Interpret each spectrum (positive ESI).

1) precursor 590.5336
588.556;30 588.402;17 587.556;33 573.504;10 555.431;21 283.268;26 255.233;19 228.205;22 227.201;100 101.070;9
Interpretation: Mass differences fit NH3 to 573.504. By mass alone: 101.070 C4H9N2O+. Formula: undetermined. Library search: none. Retention 613 s.

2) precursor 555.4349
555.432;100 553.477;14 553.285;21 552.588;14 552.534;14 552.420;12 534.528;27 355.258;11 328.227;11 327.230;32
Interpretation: Formula: undetermined. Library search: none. Retention 614 s.

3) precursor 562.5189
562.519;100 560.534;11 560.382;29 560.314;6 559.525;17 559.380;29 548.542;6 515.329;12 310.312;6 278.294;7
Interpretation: Ion formula C36H68NO3+; adduct and structure open. This scan alone may not settle the call. Retention 615 s.

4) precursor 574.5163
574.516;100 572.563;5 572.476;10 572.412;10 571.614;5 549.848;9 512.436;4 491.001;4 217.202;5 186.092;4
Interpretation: Ion formula C35H69NNaO3+; adduct and structure open. Another ion of the same compound would help confirm this. Retention 618 s.

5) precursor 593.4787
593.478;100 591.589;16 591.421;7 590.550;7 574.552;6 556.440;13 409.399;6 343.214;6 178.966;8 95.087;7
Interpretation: Best ion formula, uncertain: C36H65O6+. This scan alone may not settle the call. Retention 619 s.

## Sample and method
Organism or sample type: Homo sapiens
Mass spectrometer: maXis
Study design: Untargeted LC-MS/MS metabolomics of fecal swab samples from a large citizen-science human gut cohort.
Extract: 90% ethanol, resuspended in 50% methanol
Clinical group: unhealthy (not otherwise specified)
Material: feces
Study: AmericanGut3K dataset
Tags: Fecal
MassIVE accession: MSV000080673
